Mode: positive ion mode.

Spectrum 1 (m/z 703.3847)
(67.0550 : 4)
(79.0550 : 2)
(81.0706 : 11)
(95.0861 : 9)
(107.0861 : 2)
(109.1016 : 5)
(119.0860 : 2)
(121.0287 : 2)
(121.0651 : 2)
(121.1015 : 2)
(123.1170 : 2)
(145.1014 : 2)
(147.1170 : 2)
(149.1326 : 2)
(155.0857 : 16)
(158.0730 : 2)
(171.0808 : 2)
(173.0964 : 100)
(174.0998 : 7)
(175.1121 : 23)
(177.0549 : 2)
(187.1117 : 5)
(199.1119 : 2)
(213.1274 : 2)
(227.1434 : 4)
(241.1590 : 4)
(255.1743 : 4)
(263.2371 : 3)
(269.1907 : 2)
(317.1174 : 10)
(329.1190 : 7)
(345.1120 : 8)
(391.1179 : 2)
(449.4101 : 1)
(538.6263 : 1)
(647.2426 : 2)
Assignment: By mass alone: 155.0857 C12H11+, 95.0861 C7H11+. Formula: undetermined. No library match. Retention 60.0 min.

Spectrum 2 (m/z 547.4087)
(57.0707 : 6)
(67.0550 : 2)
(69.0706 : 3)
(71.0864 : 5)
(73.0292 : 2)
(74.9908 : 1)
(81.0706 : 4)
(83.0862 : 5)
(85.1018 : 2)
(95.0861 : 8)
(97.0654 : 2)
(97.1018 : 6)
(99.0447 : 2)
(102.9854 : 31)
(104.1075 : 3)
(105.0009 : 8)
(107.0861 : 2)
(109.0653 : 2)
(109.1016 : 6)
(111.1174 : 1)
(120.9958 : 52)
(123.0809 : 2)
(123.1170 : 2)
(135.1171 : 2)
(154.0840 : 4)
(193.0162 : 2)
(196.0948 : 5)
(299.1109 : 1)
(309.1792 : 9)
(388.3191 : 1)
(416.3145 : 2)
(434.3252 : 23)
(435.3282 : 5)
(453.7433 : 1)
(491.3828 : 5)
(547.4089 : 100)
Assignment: By mass alone: 109.1016 C8H13+, 97.1018 C7H13+, 95.0861 C7H11+, 83.0862 C6H11+. Formula: undetermined. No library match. Retention 60.4 min.

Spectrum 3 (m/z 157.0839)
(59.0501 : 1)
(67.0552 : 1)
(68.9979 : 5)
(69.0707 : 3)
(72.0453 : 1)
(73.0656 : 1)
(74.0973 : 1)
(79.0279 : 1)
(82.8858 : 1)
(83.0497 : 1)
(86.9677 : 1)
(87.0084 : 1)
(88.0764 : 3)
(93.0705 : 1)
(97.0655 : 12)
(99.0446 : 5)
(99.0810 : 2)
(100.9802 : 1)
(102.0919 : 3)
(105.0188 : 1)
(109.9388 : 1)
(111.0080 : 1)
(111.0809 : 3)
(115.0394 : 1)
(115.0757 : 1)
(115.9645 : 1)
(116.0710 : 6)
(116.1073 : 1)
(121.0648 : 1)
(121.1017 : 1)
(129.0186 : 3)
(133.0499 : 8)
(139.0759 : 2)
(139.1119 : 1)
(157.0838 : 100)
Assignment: By mass alone: 116.0710 C5H10NO2+, 115.0757 C6H11O2+, 99.0446 C5H7O2+, 88.0764 C4H10NO+, 83.0497 C5H7O+. Formula: undetermined. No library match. Retention 59.3 min.

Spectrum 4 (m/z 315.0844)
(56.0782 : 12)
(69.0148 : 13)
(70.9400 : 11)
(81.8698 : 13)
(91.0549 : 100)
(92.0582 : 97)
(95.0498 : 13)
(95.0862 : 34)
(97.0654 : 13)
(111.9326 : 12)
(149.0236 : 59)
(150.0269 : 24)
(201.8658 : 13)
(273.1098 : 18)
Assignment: By mass alone: 97.0654 C6H9O+, 95.0862 C7H11+, 95.0498 C6H7O+. Formula: undetermined. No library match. Retention 60.2 min.

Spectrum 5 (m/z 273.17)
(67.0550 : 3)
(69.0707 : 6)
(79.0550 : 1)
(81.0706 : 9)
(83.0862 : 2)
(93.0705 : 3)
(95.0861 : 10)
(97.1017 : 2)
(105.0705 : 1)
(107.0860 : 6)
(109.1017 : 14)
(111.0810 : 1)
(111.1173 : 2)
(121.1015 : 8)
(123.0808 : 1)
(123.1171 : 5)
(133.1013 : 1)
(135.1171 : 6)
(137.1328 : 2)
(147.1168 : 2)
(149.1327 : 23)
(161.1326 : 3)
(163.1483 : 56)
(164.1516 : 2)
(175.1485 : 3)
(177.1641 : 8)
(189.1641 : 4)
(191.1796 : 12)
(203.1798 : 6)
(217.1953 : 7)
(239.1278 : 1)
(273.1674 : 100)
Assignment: By mass alone: 163.1483 C12H19+, 149.1327 C11H17+, 135.1171 C10H15+, 123.1171 C9H15+, 121.1015 C9H13+, 109.1017 C8H13+, 107.0860 C8H11+, 95.0861 C7H11+, 93.0705 C7H9+. Formula: undetermined. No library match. Retention 60.2 min.

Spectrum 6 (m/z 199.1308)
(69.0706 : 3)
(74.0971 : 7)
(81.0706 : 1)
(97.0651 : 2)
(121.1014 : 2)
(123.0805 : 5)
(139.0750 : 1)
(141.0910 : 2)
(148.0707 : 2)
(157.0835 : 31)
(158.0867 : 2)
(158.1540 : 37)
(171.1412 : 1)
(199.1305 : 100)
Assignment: By mass alone: 123.0805 C8H11O+. Formula: undetermined. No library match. Retention 60.6 min.

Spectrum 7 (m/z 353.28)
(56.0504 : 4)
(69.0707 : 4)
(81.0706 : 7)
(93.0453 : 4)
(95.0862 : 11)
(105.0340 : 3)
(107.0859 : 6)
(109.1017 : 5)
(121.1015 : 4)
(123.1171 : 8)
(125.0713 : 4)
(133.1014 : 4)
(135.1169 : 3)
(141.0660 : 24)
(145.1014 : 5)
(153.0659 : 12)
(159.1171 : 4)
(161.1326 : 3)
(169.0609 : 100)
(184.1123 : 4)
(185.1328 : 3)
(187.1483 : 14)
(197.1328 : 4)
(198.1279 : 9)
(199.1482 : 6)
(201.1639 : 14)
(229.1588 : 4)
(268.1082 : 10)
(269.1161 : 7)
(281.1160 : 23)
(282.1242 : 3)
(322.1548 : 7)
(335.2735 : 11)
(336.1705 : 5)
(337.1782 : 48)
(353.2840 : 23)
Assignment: By mass alone: 169.0609 C7H9N2O3+, 153.0659 C7H9N2O2+, 141.0660 C6H9N2O2+, 123.1171 C9H15+, 109.1017 C8H13+, 107.0859 C8H11+, 95.0862 C7H11+. Formula: undetermined. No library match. Retention 60.6 min.

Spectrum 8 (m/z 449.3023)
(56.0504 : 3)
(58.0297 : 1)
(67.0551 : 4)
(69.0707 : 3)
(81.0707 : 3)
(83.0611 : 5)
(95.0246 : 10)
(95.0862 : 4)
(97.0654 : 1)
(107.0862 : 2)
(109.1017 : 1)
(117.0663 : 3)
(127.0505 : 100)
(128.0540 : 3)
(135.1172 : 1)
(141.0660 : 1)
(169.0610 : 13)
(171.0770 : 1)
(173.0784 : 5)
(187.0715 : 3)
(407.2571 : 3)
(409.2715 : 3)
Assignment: By mass alone: 169.0610 C7H9N2O3+, 127.0505 C5H7N2O2+, 95.0246 C4H3N2O+. Formula: undetermined. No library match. Retention 60.5 min.

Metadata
Organism: Aspergillus terreus
Acquired on: Q Exactive
Study: FAC-MS A terreus
Repository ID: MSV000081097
